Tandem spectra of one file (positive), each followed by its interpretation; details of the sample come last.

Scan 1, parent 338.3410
strong (>30%): 338.3411 [C22H44NO+ (precursor)]
medium (5-30%): 95.0851 [C7H11+] 97.1009 [C7H13+] 109.1009 [C8H13+] 111.1166 [C8H15+] 114.0909 [C6H12NO+] 121.1009 [C9H13+] 123.1164 [C9H15+] 125.0959 [C8H13O+] 128.1067 [C7H14NO+] 135.1166 [C10H15+] 149.1321 [C11H17+] 163.1482 [C12H19+] 303.3045 [C22H39+ (loss of H2O + NH3)] 321.3141 [C22H41O+ (loss of NH3)]
weak (<5%): 93.0696 [C7H9+] 97.0644 [C6H9O+] 100.0753 [C5H10NO+] 107.0852 [C8H11+] 111.0803 [C7H11O+] 125.1324 [C9H17+] 139.1114 [C9H15O+] 142.1227 [C8H16NO+] 153.1273 [C10H17O+] 156.1384 [C9H18NO+] 167.1416 191.1790 247.2440
C22H44NO+; most likely C22H43NO as [M+H]+. No structure assigned. Elutes at 40.8 min.

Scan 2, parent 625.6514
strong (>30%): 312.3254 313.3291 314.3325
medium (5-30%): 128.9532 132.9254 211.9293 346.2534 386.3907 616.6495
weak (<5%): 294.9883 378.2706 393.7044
Tentative composition C40H83N2O2+. What was isolated is the M+2 isotope of that ion. Elutes at 39.4 min.

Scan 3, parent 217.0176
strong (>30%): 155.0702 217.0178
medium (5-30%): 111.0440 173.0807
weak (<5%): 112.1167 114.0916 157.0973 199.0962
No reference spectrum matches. No formula scored well. Fragments with one fitting formula: 111.0440 C6H7O2+. Elutes at 39.7 min.

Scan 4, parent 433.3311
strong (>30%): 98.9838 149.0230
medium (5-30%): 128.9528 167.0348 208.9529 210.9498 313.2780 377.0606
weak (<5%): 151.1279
Tentative composition C27H45O4+. Elutes at 40.2 min.

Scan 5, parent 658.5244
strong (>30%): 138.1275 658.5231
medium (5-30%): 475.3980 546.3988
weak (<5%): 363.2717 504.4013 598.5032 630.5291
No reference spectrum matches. Ranked ion formulas (unconfirmed): C37H72NO8+ (84% of fragment height). If right, neutral C37H71NO8, [M+H]+. If C37H72NO8+: fragment formulas: 630.5291 C36H72NO7+, 598.5032 C35H68NO6+, 546.3988 C29H56NO8+, 475.3980 C27H55O6+, 138.1275 C9H16N+. Mass differences fit CO to 630.5291. Elutes at 40.5 min.

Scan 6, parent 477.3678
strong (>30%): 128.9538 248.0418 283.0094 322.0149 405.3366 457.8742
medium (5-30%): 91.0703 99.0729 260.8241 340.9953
Tentative composition C28H49N2O4+. This scan alone may not settle the call. Elutes at 39.2 min.

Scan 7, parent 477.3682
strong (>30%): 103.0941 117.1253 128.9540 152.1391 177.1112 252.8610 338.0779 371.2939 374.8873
Tentative composition C28H49N2O4+. This scan alone may not settle the call. Elutes at 40.2 min.

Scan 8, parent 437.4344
strong (>30%): 95.0851 [C7H11+] 97.1008 [C7H13+] 109.1008 [C8H13+] 111.1165 [C8H15+] 123.1166 [C9H15+] 125.1324 [C9H17+] 137.1324 [C10H17+] 151.1479 [C11H19+] 365.3411 [C24H45O2+ (loss of C5H12)] 419.3887
medium (5-30%): 107.0854 [C8H11+] 121.1013 [C9H13+] 127.1113 [C8H15O+] 128.9538 135.1159 [C10H15+] 139.1480 [C10H19+] 149.1327 [C11H17+] 165.1638 [C12H21+] 177.1636 [C13H21+] 179.1802 191.1790 [C14H23+] 193.1947 [C14H25+] 239.2368 [C16H31O+] 329.3201 337.3455 [C23H45O+] 347.3313 383.3496 401.3768
C29H57O2+; most likely C29H56O2 as [M+H]+. No structure assigned. Elutes at 39.9 min.

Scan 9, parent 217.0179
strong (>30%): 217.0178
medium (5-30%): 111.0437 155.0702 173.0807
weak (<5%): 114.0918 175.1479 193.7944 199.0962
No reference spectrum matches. No formula scored well. Fragments with one fitting formula: 111.0437 C6H7O2+. Elutes at 40.6 min.

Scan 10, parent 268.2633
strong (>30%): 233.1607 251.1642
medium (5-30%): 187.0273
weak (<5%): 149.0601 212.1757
Tentative composition C17H34NO+. This scan alone may not settle the call. Much of the strong signal is not assigned to this ion. Elutes at 40.1 min.

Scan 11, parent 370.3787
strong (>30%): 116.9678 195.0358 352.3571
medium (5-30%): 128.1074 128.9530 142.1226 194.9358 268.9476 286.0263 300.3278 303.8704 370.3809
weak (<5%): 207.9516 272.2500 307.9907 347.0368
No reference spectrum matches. No formula scored well. Fragments with one fitting formula: 142.1226 C8H16NO+, 128.1074 C7H14NO+. Elutes at 39.2 min.

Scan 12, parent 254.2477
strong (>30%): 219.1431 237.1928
The ion is C16H32NO+. This scan alone may not settle the call. Much of the strong signal is not assigned to this ion. Elutes at 39.1 min.

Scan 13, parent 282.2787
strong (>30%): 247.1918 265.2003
Tentative composition C18H36NO+. This scan alone may not settle the call. Much of the strong signal is not assigned to this ion. Elutes at 40.6 min.

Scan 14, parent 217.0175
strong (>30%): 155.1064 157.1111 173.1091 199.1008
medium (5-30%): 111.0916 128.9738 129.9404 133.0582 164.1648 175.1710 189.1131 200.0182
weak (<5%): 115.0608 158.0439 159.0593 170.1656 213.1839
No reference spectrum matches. No formula scored well. Elutes at 38.7 min.

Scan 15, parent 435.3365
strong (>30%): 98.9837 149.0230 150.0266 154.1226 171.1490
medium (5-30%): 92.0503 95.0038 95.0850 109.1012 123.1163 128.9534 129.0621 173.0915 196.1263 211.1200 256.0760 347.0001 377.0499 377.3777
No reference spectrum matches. No formula scored well. Fragments with one fitting formula: 173.0915 C7H13N2O3+, 171.1490 C9H19N2O+, 154.1226 C9H16NO+, 123.1163 C9H15+, 109.1012 C8H13+, 95.0850 C7H11+. Elutes at 41.5 min.

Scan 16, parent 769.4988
strong (>30%): 120.9659 311.2580 [C19H35O3+] 339.2891 [C21H39O3+] 431.2163 [C19H37NaO7P+] 459.2480 [C21H41NaO7P+]
medium (5-30%): 184.0732 195.0026 [C3H9NaO6P+] 333.2408 361.2713 [C21H38NaO3+]
Tentative composition C40H75NaO10P+. Elutes at 41.4 min.

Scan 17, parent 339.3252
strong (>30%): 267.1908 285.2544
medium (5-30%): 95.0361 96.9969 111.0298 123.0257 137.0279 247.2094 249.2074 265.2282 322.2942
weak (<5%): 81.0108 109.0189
The ion is C22H43O2+. This scan alone may not settle the call. Much of the strong signal is not assigned to this ion. Elutes at 40.7 min.

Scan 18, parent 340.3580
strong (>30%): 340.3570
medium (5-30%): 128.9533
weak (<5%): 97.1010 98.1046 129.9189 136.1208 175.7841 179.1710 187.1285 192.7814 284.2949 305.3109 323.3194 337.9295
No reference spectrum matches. No formula scored well. Mass differences fit C4H8 to 284.2949. Fragments with one fitting formula: 97.1010 C7H13+. Elutes at 38.9 min.

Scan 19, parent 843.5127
strong (>30%): 120.9660 339.2891 [C21H39O3+] 385.2735 [C25H37O3+] 407.2552 459.2483 505.2326
medium (5-30%): 195.0026 [C3H9NaO6P+] 361.2715 [C21H38NaO3+]
weak (<5%): 184.0733
Tentative composition C46H77NaO10P+. Elutes at 41.3 min.

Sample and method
Source: Homo sapiens
MS platform: LTQ Orbitrap Velos
This injection: time: 12 hours; material: Calu-3 2B4 cells; treatment: MERS-CoV delta35 mutant infection; method: lipidomics, positive mode
Study: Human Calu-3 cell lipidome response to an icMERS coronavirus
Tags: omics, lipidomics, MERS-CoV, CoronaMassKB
